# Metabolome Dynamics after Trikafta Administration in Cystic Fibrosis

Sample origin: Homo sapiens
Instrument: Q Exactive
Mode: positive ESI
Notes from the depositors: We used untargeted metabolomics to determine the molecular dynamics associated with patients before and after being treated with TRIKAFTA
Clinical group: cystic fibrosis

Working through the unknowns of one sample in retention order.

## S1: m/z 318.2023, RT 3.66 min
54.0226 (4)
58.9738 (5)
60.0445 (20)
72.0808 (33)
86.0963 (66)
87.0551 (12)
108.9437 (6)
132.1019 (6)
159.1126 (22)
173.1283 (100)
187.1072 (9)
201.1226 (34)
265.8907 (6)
Tentatively Ser-Val-Leu, CC(C)CC(NC(=O)C(NC(=O)C(N)CO)C(C)C)C(=O)O or a related isomer (C14H27N3O5, [M+H]+). Confidence 0.51.
Fragment ions: 60.0445 = C2H6NO+ | 72.0808 = C4H10N+ | 86.0963 = C5H12N+ | 87.0551 = C3H7N2O+ | 132.1019 = C6H14NO2+ | 159.1126 = C7H15N2O2+ | 173.1283 = C8H17N2O2+ | 187.1072 = C8H15N2O3+
Possible structures for C14H27N3O5 [M+H]+ (probability): 20% Ser-Val-Ile, CCC(C)C(NC(=O)C(NC(=O)C(N)CO)C(C)C)C(=O)O | 15% Ser-Val-Leu, CC(C)CC(NC(=O)C(NC(=O)C(N)CO)C(C)C)C(=O)O | 7% Ser-Leu-Val, CC(C)CC(NC(=O)C(N)CO)C(=O)NC(C(=O)O)C(C)C | 58% not listed

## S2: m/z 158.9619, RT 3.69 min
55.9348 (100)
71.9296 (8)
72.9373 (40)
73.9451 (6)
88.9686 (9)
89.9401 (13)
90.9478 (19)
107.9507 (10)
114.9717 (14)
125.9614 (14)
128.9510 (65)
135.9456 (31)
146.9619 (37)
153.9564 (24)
Likely inorganic or metal-containing ion. Confidence 0.80.

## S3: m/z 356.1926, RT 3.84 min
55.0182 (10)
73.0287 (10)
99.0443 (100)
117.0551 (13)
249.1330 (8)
[M+NH4]+ of C14H26O9; best candidate, uncertain: O=C(O)CCOCCOCCOCCOCCOCCC(=O)O. Class: Carboxylic acids and derivatives. Confidence 0.52.
Fragment ions: 55.0182 = C3H3O+ | 73.0287 = C3H5O2+ | 99.0443 = C5H7O2+ | 117.0551 = C5H9O3+ | 249.1330 = C11H21O6+
Possible structures for C14H26O9 [M+NH4]+ (probability): 52% O=C(O)CCOCCOCCOCCOCCOCCC(=O)O | 48% not listed

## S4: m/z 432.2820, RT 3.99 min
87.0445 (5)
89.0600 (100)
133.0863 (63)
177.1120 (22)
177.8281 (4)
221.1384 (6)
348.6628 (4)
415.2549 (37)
Likely Nonaethylene glycol, OCCOCCOCCOCCOCCOCCOCCOCCOCCO (C18H38O10, [M+NH4]+). Class: Organooxygen compounds. Confidence 0.87.
Fragment ions: 87.0445 = C4H7O2+ | 89.0600 = C4H9O2+ | 133.0863 = C6H13O3+ | 177.1120 = C8H17O4+ | 221.1384 = C10H21O5+ | 415.2549 = C18H39O10+
Possible structures for C18H38O10 [M+NH4]+ (probability): 87% Nonaethylene glycol, OCCOCCOCCOCCOCCOCCOCCOCCOCCO | 13% not listed

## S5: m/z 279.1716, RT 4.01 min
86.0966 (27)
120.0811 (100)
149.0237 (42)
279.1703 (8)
Tentatively H-Ile-Phe, CCC(C)C(N)C(=O)NC(Cc1ccccc1)C(=O)O or a related isomer (C15H22N2O3, [M+H]+). Class: Carboxylic acids and derivatives. Confidence 0.64.
Fragment ions: 86.0966 = C5H12N+ | 120.0811 = C8H10N+ | 149.0237 = C8H5O3+ | 279.1703 = C15H23N2O3+ (precursor)
Possible structures for C15H22N2O3 [M+H]+ (probability): 12% H-Leu-Phe-OH, CC(C)CC(N)C(=O)NC(Cc1ccccc1)C(=O)O | 6% H-Phe-Leu-OH, CC(C)CC(NC(=O)C(N)Cc1ccccc1)C(=O)O | 5% H-Ile-Phe, CCC(C)C(N)C(=O)NC(Cc1ccccc1)C(=O)O | 3% Phenylalanylisoleucine, CCC(C)C(NC(=O)C(N)Cc1ccccc1)C(=O)O | 74% not listed

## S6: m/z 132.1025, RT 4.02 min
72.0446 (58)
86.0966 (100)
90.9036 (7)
Tentatively Leucine, CC(C)CC(N)C(=O)O or a related isomer (C6H13NO2, [M+H]+). Class: Carboxylic acids and derivatives. Confidence 0.68.
Fragment ions: 72.0446 = C3H6NO+ | 86.0966 = C5H12N+
Possible structures for C6H13NO2 [M+H]+ (probability): 68% Leucine, CC(C)CC(N)C(=O)O | 4% Isoleucine, CCC(C)C(N)C(=O)O | 28% not listed

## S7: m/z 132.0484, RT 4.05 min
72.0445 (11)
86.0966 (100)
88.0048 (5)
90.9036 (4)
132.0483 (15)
Tentative composition C5H10NOS+. A better scan would help confirm this. Much of the strong signal is not assigned to this ion.

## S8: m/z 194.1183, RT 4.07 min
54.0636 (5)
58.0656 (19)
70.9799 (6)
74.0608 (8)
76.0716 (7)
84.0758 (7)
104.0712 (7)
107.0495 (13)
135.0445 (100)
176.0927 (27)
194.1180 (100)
[M]+ of C11H16NO2; best candidate, uncertain: (4-carboxyphenyl)methyl-trimethylazanium, C[N+](C)(C)Cc1ccc(C(=O)O)cc1. Confidence 0.54.
Fragment ions: 58.0656 = C3H8N+ | 74.0608 = C3H8NO+ | 104.0712 = C4H10NO2+ | 107.0495 = C7H7O+ | 135.0445 = C8H7O2+ | 194.1180 = C11H16NO2+ (precursor)
Possible structures for C11H16NO2 [M]+ (probability): 54% (4-carboxyphenyl)methyl-trimethylazanium, C[N+](C)(C)Cc1ccc(C(=O)O)cc1 | 6% (3-carboxyphenyl)methyl-trimethylazanium, C[N+](C)(C)Cc1cccc(C(=O)O)c1 | 40% not listed

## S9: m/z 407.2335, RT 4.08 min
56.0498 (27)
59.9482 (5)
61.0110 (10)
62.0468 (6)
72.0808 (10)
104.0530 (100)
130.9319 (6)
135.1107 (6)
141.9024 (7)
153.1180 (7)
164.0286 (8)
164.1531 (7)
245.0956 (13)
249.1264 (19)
Tentative composition C17H35N4O5S+. Confidence 0.62.
Fragment ions: 56.0498 = C3H6N+ | 61.0110 = C2H5S+ | 72.0808 = C4H10N+ | 104.0530 = C4H10NS+ | 164.0286 = C7H6N3S+ | 245.0956 = C10H17N2O3S+ | 249.1264 = C10H21N2O3S+

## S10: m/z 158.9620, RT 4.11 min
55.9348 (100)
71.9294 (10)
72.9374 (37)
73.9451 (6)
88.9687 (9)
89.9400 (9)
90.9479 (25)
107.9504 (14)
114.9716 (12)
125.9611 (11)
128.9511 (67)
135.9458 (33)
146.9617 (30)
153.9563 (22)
Likely inorganic or metal-containing ion. Confidence 0.80.

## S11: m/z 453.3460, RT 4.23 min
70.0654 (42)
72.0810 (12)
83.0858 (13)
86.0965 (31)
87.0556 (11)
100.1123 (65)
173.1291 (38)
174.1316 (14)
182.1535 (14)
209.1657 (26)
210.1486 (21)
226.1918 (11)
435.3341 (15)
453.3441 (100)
Ion formula C24H45N4O4+; adduct and structure open. Class: Lactams. A better scan would help confirm this. Confidence 0.94.
Fragment ions: 70.0654 = C4H8N+ | 72.0810 = C4H10N+ | 83.0858 = C6H11+ | 86.0965 = C5H12N+ | 87.0556 = C3H7N2O+ | 100.1123 = C6H14N+ | 173.1291 = C8H17N2O2+ | 182.1535 = C11H20NO+ | 209.1657 = C12H21N2O+ | 210.1486 = C12H20NO2+ | 226.1918 = C12H24N3O+ | 435.3341 = C24H43N4O3+ | 453.3441 = C24H45N4O4+ (precursor)

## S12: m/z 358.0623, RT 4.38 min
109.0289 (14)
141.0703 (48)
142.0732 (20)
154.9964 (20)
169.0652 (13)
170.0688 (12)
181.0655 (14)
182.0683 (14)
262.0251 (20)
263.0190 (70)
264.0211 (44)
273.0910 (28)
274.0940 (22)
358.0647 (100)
Likely metal adduct ion. Confidence 0.66.

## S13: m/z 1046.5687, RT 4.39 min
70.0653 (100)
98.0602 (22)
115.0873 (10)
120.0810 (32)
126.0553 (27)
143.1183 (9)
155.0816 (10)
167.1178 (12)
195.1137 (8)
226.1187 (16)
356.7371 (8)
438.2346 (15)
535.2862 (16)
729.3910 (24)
By mass alone: 143.1183 C7H15N2O+, 126.0553 C6H8NO2+, 120.0810 C8H10N+, 115.0873 C5H11N2O+, 98.0602 C5H8NO+, 70.0653 C4H8N+. Often a marker: 120.0810 (phenylalanine immonium), 70.0653 (proline immonium); isomers are possible. No confident formula. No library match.

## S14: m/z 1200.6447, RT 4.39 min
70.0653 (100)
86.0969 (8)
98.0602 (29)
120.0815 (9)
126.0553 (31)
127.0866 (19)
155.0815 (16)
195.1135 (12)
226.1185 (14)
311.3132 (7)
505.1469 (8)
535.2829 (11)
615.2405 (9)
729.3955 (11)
By mass alone: 126.0553 C6H8NO2+, 120.0815 C8H10N+, 98.0602 C5H8NO+, 86.0969 C5H12N+, 70.0653 C4H8N+. Often a marker: 70.0653 (proline immonium); isomers are possible. No confident formula. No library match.

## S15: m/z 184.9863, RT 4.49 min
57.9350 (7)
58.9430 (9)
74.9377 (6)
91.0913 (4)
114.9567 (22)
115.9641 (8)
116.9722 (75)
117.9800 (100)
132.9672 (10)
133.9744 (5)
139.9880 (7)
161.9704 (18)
Likely inorganic or metal-containing ion. Confidence 0.80.

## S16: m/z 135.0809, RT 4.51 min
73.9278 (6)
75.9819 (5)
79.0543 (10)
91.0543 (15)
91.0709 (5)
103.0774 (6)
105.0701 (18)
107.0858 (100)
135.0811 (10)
Ion C9H11O+, likely [M+H]+ of C9H10O; structure open. Confidence 0.86.
Fragment ions: 79.0543 = C6H7+ | 91.0543 = C7H7+ | 105.0701 = C8H9+ | 107.0858 = C8H11+ | 135.0811 = C9H11O+ (precursor)
Possible structures for C9H10O [M+H]+ (probability): 15% 3,4-Dimethylbenzaldehyde, Cc1ccc(C=O)cc1C | 7% 2,4-Dimethylbenzaldehyde, Cc1ccc(C=O)c(C)c1 | 4% 3,5-Dimethylbenzaldehyde, Cc1cc(C)cc(C=O)c1 | 74% not listed

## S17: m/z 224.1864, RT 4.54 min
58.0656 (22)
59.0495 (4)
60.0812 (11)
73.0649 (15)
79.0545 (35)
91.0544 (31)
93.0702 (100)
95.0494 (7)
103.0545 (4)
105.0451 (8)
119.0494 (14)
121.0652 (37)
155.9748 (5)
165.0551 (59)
Tentative composition C10H26NO4+. Confidence 0.65.
Fragment ions: 59.0495 = C3H7O+ | 73.0649 = C4H9O+ | 79.0545 = C6H7+ | 91.0544 = C7H7+ | 93.0702 = C7H9+ | 95.0494 = C6H7O+

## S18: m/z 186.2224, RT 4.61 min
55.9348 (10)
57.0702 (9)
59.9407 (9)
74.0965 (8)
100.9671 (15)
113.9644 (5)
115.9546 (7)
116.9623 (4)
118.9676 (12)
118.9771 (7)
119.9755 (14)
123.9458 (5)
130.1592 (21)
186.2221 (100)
Ion formula C12H28N+; adduct and structure open.

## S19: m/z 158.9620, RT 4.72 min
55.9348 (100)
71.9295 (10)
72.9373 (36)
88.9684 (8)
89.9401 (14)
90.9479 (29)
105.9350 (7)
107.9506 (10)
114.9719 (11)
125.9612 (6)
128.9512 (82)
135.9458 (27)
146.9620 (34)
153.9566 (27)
Likely inorganic or metal-containing ion. Confidence 0.80.

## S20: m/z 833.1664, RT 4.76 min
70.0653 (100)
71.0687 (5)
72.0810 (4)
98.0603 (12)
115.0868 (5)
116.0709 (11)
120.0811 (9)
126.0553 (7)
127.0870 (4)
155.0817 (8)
By mass alone: 126.0553 C6H8NO2+, 120.0811 C8H10N+, 116.0709 C5H10NO2+, 98.0603 C5H8NO+, 70.0653 C4H8N+. Often a marker: 70.0653 (proline immonium); isomers are possible. No confident formula. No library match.

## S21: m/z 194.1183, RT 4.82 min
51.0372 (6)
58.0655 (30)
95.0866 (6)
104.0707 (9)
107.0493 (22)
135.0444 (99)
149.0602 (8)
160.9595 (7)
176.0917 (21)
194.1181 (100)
[M]+ of C11H16NO2; best candidate, uncertain: (4-carboxyphenyl)methyl-trimethylazanium, C[N+](C)(C)Cc1ccc(C(=O)O)cc1. Confidence 0.55.
Fragment ions: 58.0655 = C3H8N+ | 95.0866 = C7H11+ | 104.0707 = C4H10NO2+ | 107.0493 = C7H7O+ | 135.0444 = C8H7O2+ | 149.0602 = C9H9O2+ | 194.1181 = C11H16NO2+ (precursor)
Possible structures for C11H16NO2 [M]+ (probability): 55% (4-carboxyphenyl)methyl-trimethylazanium, C[N+](C)(C)Cc1ccc(C(=O)O)cc1 | 6% (3-carboxyphenyl)methyl-trimethylazanium, C[N+](C)(C)Cc1cccc(C(=O)O)c1 | 39% not listed

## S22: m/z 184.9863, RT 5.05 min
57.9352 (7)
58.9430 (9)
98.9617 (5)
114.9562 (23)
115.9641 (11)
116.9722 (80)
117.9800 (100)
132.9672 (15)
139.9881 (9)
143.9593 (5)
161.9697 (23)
Likely inorganic or metal-containing ion. Confidence 0.80.

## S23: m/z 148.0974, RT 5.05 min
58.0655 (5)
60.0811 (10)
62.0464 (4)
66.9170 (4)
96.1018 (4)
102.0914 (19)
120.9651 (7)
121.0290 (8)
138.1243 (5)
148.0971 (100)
Ion formula C6H14NO3+; adduct and structure open. A better scan would help confirm this. Confidence 0.98.
Fragment ions: 58.0655 = C3H8N+ | 60.0811 = C3H10N+ | 102.0914 = C5H12NO+ | 148.0971 = C6H14NO3+ (precursor)

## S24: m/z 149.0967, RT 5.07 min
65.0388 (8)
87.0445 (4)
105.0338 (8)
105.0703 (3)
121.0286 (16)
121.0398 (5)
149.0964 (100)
Tentative composition C10H13O+.

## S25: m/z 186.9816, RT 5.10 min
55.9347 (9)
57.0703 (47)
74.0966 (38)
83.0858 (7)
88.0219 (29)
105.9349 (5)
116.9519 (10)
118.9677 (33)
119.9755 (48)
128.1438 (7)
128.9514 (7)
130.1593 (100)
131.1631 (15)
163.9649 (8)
Likely inorganic or metal-containing ion. A better scan would help confirm this. Confidence 0.78.

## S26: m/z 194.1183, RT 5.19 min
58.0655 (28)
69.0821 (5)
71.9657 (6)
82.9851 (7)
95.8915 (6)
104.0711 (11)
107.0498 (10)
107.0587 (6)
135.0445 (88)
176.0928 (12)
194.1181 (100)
[M]+ of C11H16NO2; best candidate, uncertain: (4-carboxyphenyl)methyl-trimethylazanium, C[N+](C)(C)Cc1ccc(C(=O)O)cc1. Confidence 0.55.
Fragment ions: 58.0655 = C3H8N+ | 104.0711 = C4H10NO2+ | 107.0498 = C7H7O+ | 135.0445 = C8H7O2+ | 194.1181 = C11H16NO2+ (precursor)
Possible structures for C11H16NO2 [M]+ (probability): 55% (4-carboxyphenyl)methyl-trimethylazanium, C[N+](C)(C)Cc1ccc(C(=O)O)cc1 | 6% (3-carboxyphenyl)methyl-trimethylazanium, C[N+](C)(C)Cc1cccc(C(=O)O)c1 | 39% not listed

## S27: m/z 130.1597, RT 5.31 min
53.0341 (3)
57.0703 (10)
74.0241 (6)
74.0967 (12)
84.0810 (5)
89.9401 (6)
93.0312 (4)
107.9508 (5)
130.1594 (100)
Ion formula C8H20N+; adduct and structure open.

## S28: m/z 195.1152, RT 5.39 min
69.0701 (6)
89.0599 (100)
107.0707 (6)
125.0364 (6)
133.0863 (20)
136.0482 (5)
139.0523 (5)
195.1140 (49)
Tentative composition C8H20O3P+. A better scan would help confirm this.

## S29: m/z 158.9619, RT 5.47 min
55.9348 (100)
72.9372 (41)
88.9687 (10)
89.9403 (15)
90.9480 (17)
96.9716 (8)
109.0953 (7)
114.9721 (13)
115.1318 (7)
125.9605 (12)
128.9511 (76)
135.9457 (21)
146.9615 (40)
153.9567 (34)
Likely inorganic or metal-containing ion. Confidence 0.80.
